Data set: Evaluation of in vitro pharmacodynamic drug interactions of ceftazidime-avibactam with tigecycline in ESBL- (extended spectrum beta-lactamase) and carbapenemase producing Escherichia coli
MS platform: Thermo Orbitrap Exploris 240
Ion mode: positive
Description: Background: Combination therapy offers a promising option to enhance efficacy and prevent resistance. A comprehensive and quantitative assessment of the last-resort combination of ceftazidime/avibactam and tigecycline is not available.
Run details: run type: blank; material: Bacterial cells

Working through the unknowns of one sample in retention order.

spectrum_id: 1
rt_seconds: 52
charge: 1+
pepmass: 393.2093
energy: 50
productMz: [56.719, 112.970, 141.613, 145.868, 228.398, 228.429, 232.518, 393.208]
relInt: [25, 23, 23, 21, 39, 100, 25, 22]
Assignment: Ion formula C16H34NaO9+; adduct and structure open. Another ion of the same compound would help confirm this. Much of the strong signal is not assigned to this ion.

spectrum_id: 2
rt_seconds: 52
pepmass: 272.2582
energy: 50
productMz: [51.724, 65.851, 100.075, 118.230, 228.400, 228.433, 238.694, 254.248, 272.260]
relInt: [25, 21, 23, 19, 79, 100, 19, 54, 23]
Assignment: Ion formula C16H34NO2+; adduct and structure open. A better scan would help confirm this. Much of the strong signal is not assigned to this ion.

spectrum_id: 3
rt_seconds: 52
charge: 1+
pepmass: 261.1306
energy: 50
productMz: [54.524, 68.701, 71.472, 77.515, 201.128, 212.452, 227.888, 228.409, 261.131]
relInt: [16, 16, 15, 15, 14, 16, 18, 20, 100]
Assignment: Ion formula C10H22NaO6+; adduct and structure open. Another ion of the same compound would help confirm this. Much of the strong signal is not assigned to this ion.

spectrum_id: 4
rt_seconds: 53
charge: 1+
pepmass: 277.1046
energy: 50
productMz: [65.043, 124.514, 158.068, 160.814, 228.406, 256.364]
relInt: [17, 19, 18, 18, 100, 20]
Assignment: Tentative composition C10H22KO6+. Another ion of the same compound would help confirm this. Much of the strong signal is not assigned to this ion.

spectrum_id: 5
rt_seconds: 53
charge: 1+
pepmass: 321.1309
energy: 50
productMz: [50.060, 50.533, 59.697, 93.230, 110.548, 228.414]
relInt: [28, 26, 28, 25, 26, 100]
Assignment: Ion formula C12H26KO7+; adduct and structure open. Another ion of the same compound would help confirm this. Much of the strong signal is not assigned to this ion.

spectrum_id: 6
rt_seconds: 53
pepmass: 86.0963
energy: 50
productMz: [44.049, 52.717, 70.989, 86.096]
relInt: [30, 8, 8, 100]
ion: ["C2H6N+ (C3H6 lost)", null, null, "C5H12N+ precursor"]
Assignment: Ion formula C5H12N+; adduct and structure open. A better scan would help confirm this. Estimated probability 0.98.
Chance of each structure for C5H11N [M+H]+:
- pentan-2-imine, CCCC(C)=N, p=12%
- 2-methylbutan-1-imine, CCC(C)C=N, p=3%
- other, p=85%

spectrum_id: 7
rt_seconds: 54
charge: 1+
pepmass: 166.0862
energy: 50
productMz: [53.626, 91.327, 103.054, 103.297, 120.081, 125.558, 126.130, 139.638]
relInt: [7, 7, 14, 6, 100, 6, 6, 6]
ion: [null, null, "C8H7+ (CH5NO2 lost)", null, "C8H10N+ (CH2O2 lost)", null, null, null]
Assignment: Likely formula C9H11NO2 ([M+H]+, ion C9H12NO2+). Estimated probability 0.76.
Chance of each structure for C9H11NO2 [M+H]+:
- Phenylalanine, NC(Cc1ccccc1)C(=O)O, p=26%
- other, p=74%

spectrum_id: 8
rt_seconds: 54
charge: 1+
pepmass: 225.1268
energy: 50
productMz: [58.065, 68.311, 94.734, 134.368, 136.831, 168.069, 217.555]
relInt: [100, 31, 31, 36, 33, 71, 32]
ion: ["C3H8N+", null, null, null, null, "C5H14NO3S+ (C3H7N lost)", null]
Assignment: Ion formula C8H21N2O3S+; adduct and structure open. A better scan would help confirm this. Estimated probability 0.96.

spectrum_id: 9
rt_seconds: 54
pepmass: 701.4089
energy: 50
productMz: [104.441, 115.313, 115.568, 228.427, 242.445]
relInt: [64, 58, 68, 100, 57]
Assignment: Ion formula C42H63KO4P+; adduct and structure open. Another ion of the same compound would help confirm this. Much of the strong signal is not assigned to this ion.

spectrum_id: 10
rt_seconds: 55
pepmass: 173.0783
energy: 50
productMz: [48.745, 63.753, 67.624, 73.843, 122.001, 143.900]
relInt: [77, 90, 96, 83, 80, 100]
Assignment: Ion formula C6H14NaO4+; adduct and structure open. Another ion of the same compound would help confirm this. Much of the strong signal is not assigned to this ion.

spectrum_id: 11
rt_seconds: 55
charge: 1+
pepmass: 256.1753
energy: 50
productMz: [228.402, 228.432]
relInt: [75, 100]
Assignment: Ion formula C10H26NO6+; adduct and structure open. Another ion of the same compound would help confirm this. Much of the strong signal is not assigned to this ion.

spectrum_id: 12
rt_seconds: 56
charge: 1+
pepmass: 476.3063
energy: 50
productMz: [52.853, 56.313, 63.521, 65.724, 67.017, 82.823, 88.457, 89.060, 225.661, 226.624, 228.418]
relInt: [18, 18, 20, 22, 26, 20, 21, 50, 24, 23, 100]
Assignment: Ion formula C20H46NO11+; adduct and structure open. A better scan would help confirm this. Much of the strong signal is not assigned to this ion.

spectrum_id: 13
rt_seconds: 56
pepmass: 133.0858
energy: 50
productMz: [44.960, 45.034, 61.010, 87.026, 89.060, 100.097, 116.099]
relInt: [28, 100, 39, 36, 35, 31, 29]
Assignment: Ion formula C6H13O3+; adduct and structure open. Much of the strong signal is not assigned to this ion. The spectrum may be mixed.

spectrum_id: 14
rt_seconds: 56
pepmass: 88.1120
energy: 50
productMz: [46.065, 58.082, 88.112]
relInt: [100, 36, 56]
ion: ["C2H8N+ (C3H6 lost)", null, "C5H14N+ precursor"]
Assignment: Ion formula C5H14N+; adduct and structure open. A better scan would help confirm this. Estimated probability 0.98.
Chance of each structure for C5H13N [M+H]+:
- Pentylamine, CCCCCN, p=22%
- Isoamylamine, CC(C)CCN, p=4%
- other, p=74%

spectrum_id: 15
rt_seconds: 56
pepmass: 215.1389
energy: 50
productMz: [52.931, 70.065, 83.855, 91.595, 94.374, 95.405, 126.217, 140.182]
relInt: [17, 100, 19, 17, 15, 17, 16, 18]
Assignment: Tentative composition C10H19N2O3+. Much of the strong signal is not assigned to this ion.

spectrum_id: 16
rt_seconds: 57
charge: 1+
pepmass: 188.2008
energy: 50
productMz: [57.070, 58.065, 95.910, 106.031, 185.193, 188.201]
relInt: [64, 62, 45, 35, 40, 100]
ion: ["C4H9+", "C3H8N+", null, null, null, "C11H26NO+ precursor"]
Assignment: Likely formula C11H25NO ([M+H]+, ion C11H26NO+). Estimated probability 0.86.
Chance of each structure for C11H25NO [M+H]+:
- CCCCC(CC)COCCCN, p=25%
- 3-(Octyloxy)propan-1-amine, CCCCCCCCOCCCN, p=5%
- other, p=70%

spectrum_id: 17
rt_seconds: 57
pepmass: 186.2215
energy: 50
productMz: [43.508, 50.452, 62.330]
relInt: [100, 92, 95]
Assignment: Ion formula C12H28N+; adduct and structure open. A better scan would help confirm this. Much of the strong signal is not assigned to this ion.

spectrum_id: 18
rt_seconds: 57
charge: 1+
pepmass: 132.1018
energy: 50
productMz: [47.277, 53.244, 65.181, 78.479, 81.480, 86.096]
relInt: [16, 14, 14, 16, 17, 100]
ion: [null, null, null, null, null, "C5H12N+ (CH2O2 lost)"]
Assignment: [M+H]+ of C6H13NO2; probably Leucine, CC(C)CC(N)C(=O)O or a near isomer. A better scan would help confirm this. Estimated probability 0.78.
Chance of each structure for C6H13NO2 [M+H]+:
- Leucine, CC(C)CC(N)C(=O)O, p=78%
- other, p=22%

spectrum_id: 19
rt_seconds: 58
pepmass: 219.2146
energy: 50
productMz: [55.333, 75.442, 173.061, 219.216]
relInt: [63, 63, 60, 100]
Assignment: Ion formula C12H28NO2+; adduct and structure open. What was isolated is the M+1 isotope of that ion.
